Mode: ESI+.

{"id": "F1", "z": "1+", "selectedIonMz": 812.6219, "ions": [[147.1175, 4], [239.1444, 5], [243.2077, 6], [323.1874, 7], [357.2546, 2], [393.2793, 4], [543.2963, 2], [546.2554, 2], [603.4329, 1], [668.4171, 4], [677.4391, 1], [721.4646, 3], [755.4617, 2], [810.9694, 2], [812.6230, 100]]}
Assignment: A weak lead: HexCer 38:0;O4, C44H87NO10, [M+Na]+. A better scan would help confirm this. Confidence 0.61. RT = 11.6 min.
Peak assignments: m/z 812.6230 C44H87NNaO10+ precursor; m/z 393.2793 C27H37O2+; m/z 323.1874 C21H25NO2+•; m/z 147.1175 C11H15+

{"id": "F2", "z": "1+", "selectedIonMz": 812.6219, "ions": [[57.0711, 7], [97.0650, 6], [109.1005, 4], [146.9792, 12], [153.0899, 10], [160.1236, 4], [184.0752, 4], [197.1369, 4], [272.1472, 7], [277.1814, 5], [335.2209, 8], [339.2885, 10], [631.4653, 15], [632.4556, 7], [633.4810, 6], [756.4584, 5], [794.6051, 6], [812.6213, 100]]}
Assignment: A weak lead: HexCer 38:0;O4, C44H87NO10, [M+Na]+. A better scan would help confirm this. Confidence 0.65. RT = 11.6 min.
Peak assignments: m/z 812.6213 C44H87NNaO10+ precursor; m/z 272.1472 C11H23NNaO5+; m/z 160.1236 C12H16+•; m/z 146.9792 C3HNO6+•; m/z 109.1005 C8H13+; m/z 97.0650 C6H9O+

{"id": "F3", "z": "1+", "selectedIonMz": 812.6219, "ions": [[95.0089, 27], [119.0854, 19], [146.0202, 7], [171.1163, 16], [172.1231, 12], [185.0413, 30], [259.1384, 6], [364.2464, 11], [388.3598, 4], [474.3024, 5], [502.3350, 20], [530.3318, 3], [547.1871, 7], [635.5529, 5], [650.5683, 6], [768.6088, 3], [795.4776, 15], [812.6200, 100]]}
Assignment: Best ion formula, uncertain: C44H87NNaO10+. A better scan would help confirm this. Confidence 0.69. RT = 11.6 min.
Peak assignments: m/z 812.6200 C44H87NNaO10+ precursor; m/z 650.5683 C38H77NNaO5+; m/z 530.3318 C25H49NNaO9+; m/z 474.3024 C22H45NNaO8+; m/z 185.0413 C6H10NaO5+; m/z 171.1163 C13H15+; m/z 119.0854 C9H11+

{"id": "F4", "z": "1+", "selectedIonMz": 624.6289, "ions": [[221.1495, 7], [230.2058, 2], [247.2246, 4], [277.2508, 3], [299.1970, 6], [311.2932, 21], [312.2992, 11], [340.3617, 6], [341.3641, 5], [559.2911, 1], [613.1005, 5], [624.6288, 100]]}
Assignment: Best ion formula, uncertain: C40H82NO3+. RT = 11.6 min

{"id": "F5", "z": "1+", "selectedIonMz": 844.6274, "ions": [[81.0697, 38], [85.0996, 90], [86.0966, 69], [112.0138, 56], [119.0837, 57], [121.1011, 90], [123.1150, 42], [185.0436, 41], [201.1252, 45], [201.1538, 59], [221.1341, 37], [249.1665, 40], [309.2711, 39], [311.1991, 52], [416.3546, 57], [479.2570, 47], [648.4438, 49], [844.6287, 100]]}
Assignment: Fragments with one fitting formula: 121.1011 C9H13+, 86.0966 C5H12N+, 81.0697 C6H9+. Possible markers: 86.0966 (leucine or isoleucine immonium). Formula: undetermined. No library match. RT = 11.6 min

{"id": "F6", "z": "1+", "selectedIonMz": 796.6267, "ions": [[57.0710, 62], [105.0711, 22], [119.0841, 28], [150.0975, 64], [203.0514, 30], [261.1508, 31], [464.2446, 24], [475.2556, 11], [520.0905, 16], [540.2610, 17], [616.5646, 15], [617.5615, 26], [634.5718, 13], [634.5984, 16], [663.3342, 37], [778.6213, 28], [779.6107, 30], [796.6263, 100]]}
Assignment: Mass differences fit C6H10O5 to 634.5718, C6H12O6 to 616.5646. Formula: undetermined. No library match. RT = 11.6 min

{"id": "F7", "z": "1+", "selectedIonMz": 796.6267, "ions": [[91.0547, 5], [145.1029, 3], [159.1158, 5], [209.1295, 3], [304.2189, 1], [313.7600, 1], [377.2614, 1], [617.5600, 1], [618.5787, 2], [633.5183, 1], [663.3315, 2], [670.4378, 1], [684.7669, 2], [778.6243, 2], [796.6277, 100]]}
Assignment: Fragments with one fitting formula: 159.1158 C12H15+, 91.0547 C7H7+. Possible markers: 91.0547 (benzyl or tropylium). Formula: undetermined. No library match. RT = 11.6 min

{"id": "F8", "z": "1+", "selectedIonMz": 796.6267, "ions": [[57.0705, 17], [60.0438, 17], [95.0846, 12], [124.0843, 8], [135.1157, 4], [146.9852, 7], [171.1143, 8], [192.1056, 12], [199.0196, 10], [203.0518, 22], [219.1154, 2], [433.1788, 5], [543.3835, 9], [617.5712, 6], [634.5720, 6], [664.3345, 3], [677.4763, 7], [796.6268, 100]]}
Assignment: A weak lead: HexCer 38:0;O3, C44H87NO9, [M+Na]+. Confidence 0.53. RT = 11.6 min.
Peak assignments: m/z 796.6268 C44H87NNaO9+ precursor; m/z 634.5720 C38H77NNaO4+; m/z 617.5712 C37H77O6+; m/z 543.3835 C28H56NaO8+; m/z 203.0518 C6H12NaO6+; m/z 95.0846 C7H11+; m/z 60.0438 C2H6NO+; m/z 57.0705 C4H9+

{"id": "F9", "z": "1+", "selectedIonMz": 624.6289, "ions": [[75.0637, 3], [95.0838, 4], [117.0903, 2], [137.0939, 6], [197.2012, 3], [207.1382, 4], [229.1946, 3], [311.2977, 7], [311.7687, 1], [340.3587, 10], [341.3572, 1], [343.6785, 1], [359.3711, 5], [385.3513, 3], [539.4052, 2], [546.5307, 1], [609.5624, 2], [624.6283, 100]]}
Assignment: Best ion formula, uncertain: C40H82NO3+. RT = 11.6 min

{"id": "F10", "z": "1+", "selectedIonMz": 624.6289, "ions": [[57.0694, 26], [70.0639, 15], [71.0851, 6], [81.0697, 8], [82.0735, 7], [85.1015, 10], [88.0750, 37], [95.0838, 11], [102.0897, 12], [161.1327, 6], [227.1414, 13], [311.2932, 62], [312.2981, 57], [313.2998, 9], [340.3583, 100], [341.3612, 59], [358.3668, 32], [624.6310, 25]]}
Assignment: Tentatively 2-[2-hydroxyethyl(octadecyl)amino]ethyl octadecanoate, CCCCCCCCCCCCCCCCCCN(CCO)CCOC(=O)CCCCCCCCCCCCCCCCC or a related isomer (C40H81NO3, [M+H]+). Confidence 0.69. RT = 11.6 min.
Chance of each structure for C40H81NO3 [M+H]+: 2-[2-hydroxyethyl(octadecyl)amino]ethyl octadecanoate, CCCCCCCCCCCCCCCCCCN(CCO)CCOC(=O)CCCCCCCCCCCCCCCCC 0.69; not listed 0.31
Peak assignments: m/z 624.6310 C40H82NO3+ precursor; m/z 358.3668 C22H48NO2+; m/z 340.3583 C22H46NO+; m/z 311.2932 C20H39O2+; m/z 161.1327 C12H17+; m/z 88.0750 C4H10NO+; m/z 85.1015 C6H13+; m/z 81.0697 C6H9+; m/z 71.0851 C5H11+; m/z 57.0694 C4H9+

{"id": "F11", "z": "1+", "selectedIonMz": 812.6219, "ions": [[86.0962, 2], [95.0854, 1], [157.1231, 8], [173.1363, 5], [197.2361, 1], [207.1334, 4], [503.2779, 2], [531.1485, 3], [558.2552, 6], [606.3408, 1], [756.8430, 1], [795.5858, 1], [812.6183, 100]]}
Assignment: Best ion formula, uncertain: C44H87NNaO10+. A better scan would help confirm this. RT = 11.7 min

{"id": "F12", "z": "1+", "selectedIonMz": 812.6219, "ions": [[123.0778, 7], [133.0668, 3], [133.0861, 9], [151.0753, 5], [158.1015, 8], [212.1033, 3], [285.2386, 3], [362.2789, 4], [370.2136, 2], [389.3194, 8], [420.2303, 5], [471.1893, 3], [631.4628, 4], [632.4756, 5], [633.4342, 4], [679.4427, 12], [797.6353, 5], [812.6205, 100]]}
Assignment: Best ion formula, uncertain: C44H87NNaO10+. A better scan would help confirm this. Confidence 0.64. RT = 11.7 min.
Peak assignments: m/z 812.6205 C44H87NNaO10+ precursor; m/z 632.4756 C34H66NO9+; m/z 151.0753 C9H11O2+; m/z 123.0778 C6H12NaO+

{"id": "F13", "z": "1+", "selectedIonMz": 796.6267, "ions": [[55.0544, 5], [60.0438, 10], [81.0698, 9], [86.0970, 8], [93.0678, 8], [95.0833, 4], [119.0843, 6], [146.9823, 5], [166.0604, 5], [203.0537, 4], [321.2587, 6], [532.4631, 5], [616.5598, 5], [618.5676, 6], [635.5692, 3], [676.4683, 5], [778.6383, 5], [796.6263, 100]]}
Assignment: Mass differences fit C6H12O6 to 616.5598. Fragments with one fitting formula: 86.0970 C5H12N+, 81.0698 C6H9+, 60.0438 C2H6NO+, 55.0544 C4H7+. Possible markers: 86.0970 (leucine or isoleucine immonium). Formula: undetermined. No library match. RT = 11.7 min

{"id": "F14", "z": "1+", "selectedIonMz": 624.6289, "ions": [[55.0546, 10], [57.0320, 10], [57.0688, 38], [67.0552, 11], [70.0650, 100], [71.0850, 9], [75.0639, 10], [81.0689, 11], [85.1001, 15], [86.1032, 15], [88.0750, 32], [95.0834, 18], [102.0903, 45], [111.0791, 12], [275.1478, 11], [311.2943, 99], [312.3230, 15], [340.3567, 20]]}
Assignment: Best ion formula, uncertain: C40H82NO3+. A better scan would help confirm this. Confidence 0.88. RT = 11.7 min.
Peak assignments: m/z 340.3567 C22H46NO+; m/z 311.2943 C20H39O2+; m/z 102.0903 C5H12NO+; m/z 88.0750 C4H10NO+; m/z 81.0689 C6H9+; m/z 71.0850 C5H11+; m/z 70.0650 C4H8N+; m/z 67.0552 C5H7+; m/z 55.0546 C4H7+

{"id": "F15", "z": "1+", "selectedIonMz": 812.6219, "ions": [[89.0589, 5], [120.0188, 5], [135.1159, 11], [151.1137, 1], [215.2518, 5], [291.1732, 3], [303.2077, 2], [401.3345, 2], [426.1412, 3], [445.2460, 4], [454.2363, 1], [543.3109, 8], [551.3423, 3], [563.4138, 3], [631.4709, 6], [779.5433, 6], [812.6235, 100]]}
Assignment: Fragments with one fitting formula: 135.1159 C10H15+, 89.0589 C4H9O2+. Possible markers: 89.0589 (polyethylene glycol unit). Formula: undetermined. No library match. RT = 11.7 min

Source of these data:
Species: Tunicata
Instrument: 6545 Q-TOF LC/MS
Preparation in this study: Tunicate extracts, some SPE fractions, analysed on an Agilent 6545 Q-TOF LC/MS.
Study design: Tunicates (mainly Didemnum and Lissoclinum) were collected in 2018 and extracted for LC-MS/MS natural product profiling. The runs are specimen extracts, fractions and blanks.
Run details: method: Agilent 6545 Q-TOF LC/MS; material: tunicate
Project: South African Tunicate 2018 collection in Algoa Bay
